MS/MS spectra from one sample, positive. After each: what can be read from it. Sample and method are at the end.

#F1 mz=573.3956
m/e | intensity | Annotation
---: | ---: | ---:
121.064 | 46 | C8H9O+
131.069 | 4 | C6H11O3+
133.085 | 100 | 
135.079 | 4 | C9H11O+
147.079 | 22 | C10H11O+
149.095 | 12 | C10H13O+
163.110 | 7 | C11H15O+
165.090 | 35 | C10H13O2+
177.111 | 12 | 
191.105 | 4 | C12H15O2+
193.120 | 3 | 
209.116 | 8 | C12H17O3+
247.204 | 70 | C17H27O+
273.220 | 4 | 
291.230 | 69 | C19H31O2+
ID: [M+H]+ of C31H56O9; best candidate, uncertain: CCCCCCCCCc1ccc(OCCOCCOCCOCCOCCOCCOCCOCCO)cc1. Likely class: Phenol ethers. Estimated probability 0.54. Observed at 14.8 min.
Ranked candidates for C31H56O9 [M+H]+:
- 0.54 CCCCCCCCCc1ccc(OCCOCCOCCOCCOCCOCCOCCOCCO)cc1
- 0.03 CCCCCCC(C)(C)c1ccc(OCCOCCOCCOCCOCCOCCOCCOCCO)cc1
- 0.03 CCC(C)CCC(CC)c1ccc(OCCOCCOCCOCCOCCOCCOCCOCCO)cc1
- 0.40 other

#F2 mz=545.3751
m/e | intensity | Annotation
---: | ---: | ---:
119.085 | 100 | C9H11+
121.064 | 23 | C8H9O+
133.064 | 9 | C9H9O+
133.085 | 64 | 
147.080 | 6 | C10H11O+
165.090 | 46 | C10H13O2+
167.105 | 4 | C10H15O2+
177.111 | 19 | 
184.072 | 4 | 
191.105 | 3 | 
209.116 | 19 | C12H17O3+
221.137 | 3 | 
247.204 | 18 | C17H27O+
271.153 | 7 | C14H23O5+
291.229 | 47 | C19H31O2+
315.179 | 6 | C16H27O6+
335.256 | 6 | C21H35O3+
359.203 | 67 | C18H31O7+
485.342 | 19 | C27H49O7+
ID: C28H53N2O8+; most likely C28H49NO8 as [M+NH4]+. No structure assigned. Estimated probability 0.90. Observed at 14.8 min.
Ranked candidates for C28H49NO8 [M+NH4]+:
- 0.16 CCCCCCCCCc1ccc(OCCOCCOCCOCCOCCOCCOC(N)=O)cc1 (in silico)
- 0.84 other

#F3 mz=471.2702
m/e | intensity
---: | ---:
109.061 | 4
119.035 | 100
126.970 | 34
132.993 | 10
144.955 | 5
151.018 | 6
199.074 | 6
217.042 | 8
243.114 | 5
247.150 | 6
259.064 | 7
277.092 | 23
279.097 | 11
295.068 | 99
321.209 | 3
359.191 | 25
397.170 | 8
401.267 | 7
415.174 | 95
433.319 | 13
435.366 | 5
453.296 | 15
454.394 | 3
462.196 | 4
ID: Ion formula probably C28H39O6+. This scan alone may not settle the call. Some main peaks are unassigned, so the spectrum may be mixed. Observed at 14.9 min.

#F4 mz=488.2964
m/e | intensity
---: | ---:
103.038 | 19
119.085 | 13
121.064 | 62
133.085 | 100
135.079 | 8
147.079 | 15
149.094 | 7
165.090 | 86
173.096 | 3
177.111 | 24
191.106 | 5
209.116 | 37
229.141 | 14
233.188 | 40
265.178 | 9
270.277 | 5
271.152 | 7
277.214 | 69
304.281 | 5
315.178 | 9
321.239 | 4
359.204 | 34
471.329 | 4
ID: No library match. Ranked ion formulas (unconfirmed): C28H42NO6+ (score 0.80, explains 91%). Under C28H42NO6+: assigned ions: 315.178 C16H27O6+, 277.214 C18H29O2+, 271.152 C14H23O5+, 270.277 C17H36NO+, 265.178 C16H25O3+, 233.188 C16H25O+, 229.141 C12H21O4+, 209.116 C12H17O3+, 165.090 C10H13O2+, 149.094 C10H13O+, 147.079 C10H11O+, 135.079 C9H11O+, 121.064 C8H9O+, 119.085 C9H11+, 103.038 C4H7O3+. Observed at 14.9 min.

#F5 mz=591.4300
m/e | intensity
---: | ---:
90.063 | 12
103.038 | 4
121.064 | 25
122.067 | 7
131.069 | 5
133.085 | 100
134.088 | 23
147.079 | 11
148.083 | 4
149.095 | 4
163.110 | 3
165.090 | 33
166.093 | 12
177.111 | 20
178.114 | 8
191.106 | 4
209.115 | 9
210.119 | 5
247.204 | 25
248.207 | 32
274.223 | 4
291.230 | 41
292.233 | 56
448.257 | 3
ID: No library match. Formula: undetermined. Low-mass fragments fit 133.085 C6H13O3+, 131.069 C6H11O3+, 121.064 C8H9O+. Observed at 14.9 min.

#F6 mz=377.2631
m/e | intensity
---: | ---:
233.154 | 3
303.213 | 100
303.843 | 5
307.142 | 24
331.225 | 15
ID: Ion formula probably C21H38NaO4+. This scan alone may not settle the call. Some main peaks are unassigned, so the spectrum may be mixed. Observed at 15.0 min.

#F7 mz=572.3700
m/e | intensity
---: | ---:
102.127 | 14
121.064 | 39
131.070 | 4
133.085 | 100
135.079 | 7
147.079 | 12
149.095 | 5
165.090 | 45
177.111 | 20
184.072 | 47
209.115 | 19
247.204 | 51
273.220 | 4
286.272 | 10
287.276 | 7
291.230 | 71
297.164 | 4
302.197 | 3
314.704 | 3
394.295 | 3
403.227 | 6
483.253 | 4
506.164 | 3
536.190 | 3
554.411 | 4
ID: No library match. Ranked ion formulas (unconfirmed): C37H50NO4+ (score 0.20, explains 87%). Low-mass fragments fit 149.095 C10H13O+, 133.085 C6H13O3+, 121.064 C8H9O+, 102.127 C6H16N+. Observed at 15.0 min.

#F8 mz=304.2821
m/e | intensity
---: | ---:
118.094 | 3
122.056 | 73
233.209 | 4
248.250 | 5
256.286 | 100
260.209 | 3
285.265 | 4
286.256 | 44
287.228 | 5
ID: The ion is C17H38NO3+. This scan alone may not settle the call. Observed at 15.0 min.

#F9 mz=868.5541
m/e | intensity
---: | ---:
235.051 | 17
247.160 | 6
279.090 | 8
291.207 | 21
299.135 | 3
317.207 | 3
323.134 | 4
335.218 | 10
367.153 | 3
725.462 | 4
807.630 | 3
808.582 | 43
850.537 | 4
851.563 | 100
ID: The ion is C43H82NO16+. This scan alone may not settle the call. Observed at 15.1 min.

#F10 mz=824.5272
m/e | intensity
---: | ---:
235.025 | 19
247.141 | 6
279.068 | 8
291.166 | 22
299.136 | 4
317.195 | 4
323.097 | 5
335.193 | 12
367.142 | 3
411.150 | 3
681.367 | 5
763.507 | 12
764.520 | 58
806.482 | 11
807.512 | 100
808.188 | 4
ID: Ion formula probably C41H78NO15+. This scan alone may not settle the call. Observed at 15.1 min.

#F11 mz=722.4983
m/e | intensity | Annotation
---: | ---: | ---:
121.064 | 17 | C8H9O+
131.069 | 8 | C6H11O3+
133.085 | 100 | C6H13O3+
135.079 | 5 | C9H11O+
147.079 | 15 | C10H11O+
149.095 | 7 | C10H13O+
163.110 | 4 | C11H15O+
165.090 | 18 | C10H13O2+
175.095 | 4 | C8H15O4+
177.111 | 17 | C8H17O4+
184.072 | 3 | 
191.105 | 5 | C12H15O2+
193.121 | 4 | 
209.116 | 5 | C12H17O3+
247.204 | 42 | C17H27O+
273.219 | 7 | C19H29O+
289.250 | 4 | 
291.230 | 63 | C19H31O2+
292.233 | 4 | 
ID: [M+NH4]+ of C37H68O12; a weak lead is CCCCCCCCCc1ccc(OCCOCCOCCOCCOCCOCCOCCOCCOCCOCCOCCO)cc1 or something close to it. Likely class: Phenol ethers. Estimated probability 0.53. Observed at 15.1 min.
Ranked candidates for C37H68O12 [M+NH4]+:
- 0.39 CCCCCCCCCc1ccc(OCCOCCOCCOCCOCCOCCOCCOCCOCCOCCOCCO)cc1
- 0.05 CCCCCCC(C)(C)c1ccc(OCCOCCOCCOCCOCCOCCOCCOCCOCCOCCOCCO)cc1
- 0.05 CCC(C)CCC(CC)c1ccc(OCCOCCOCCOCCOCCOCCOCCOCCOCCOCCOCCO)cc1
- 0.04 CCCCCC(C)(CC)c1ccc(OCCOCCOCCOCCOCCOCCOCCOCCOCCOCCOCCO)cc1
- 0.47 other

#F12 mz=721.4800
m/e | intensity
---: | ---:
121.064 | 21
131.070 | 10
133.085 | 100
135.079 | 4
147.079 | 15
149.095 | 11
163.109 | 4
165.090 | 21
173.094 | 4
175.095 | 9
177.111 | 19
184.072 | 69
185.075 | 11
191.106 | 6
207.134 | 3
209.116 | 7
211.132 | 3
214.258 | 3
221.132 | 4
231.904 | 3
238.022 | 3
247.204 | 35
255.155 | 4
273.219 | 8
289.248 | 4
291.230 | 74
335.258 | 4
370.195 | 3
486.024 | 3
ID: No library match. Formula: undetermined. Low-mass fragments fit 149.095 C10H13O+, 133.085 C6H13O3+, 131.070 C6H11O3+, 121.064 C8H9O+. Observed at 15.1 min.

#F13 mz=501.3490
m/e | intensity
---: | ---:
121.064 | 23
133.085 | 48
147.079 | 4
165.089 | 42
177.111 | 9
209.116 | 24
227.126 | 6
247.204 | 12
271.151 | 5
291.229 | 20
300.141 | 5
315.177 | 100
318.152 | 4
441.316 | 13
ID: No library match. Formula: undetermined. Low-mass fragments fit 133.085 C6H13O3+, 121.064 C8H9O+. Observed at 15.2 min.

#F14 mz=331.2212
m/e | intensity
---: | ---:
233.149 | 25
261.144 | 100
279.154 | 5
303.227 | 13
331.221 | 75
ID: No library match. Ranked ion formulas (unconfirmed): C19H32NaO3+ (score 0.34, explains 91%). Mass differences fit CO to 303.227. Observed at 15.2 min.

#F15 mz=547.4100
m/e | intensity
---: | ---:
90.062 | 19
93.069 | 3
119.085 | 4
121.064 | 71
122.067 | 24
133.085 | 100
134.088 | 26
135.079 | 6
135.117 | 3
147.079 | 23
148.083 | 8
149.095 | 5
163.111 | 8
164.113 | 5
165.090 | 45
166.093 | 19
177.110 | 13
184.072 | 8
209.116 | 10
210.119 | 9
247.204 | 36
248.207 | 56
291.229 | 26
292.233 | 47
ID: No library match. Ranked ion formulas (unconfirmed): C29H59N2O5S+ (score 0.10, explains 90%). Low-mass fragments fit 163.111 C11H15O+, 149.095 C10H13O+, 135.079 C9H11O+, 133.085 C6H13O3+, 121.064 C8H9O+. Observed at 15.2 min.

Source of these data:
Sample origin: Homo sapiens
Instrument: LTQ Orbitrap Velos
Preparation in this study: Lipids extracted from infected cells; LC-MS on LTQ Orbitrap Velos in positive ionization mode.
Sample metadata: treatment: mock infection; time: 12 h post-infection; method: lipidomics, positive ionization, LTQ Orbitrap Velos; material: cells; dose: MOI 5; strain: 2B4
Project: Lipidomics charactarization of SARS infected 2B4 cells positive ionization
Tags: proteomics
Accession: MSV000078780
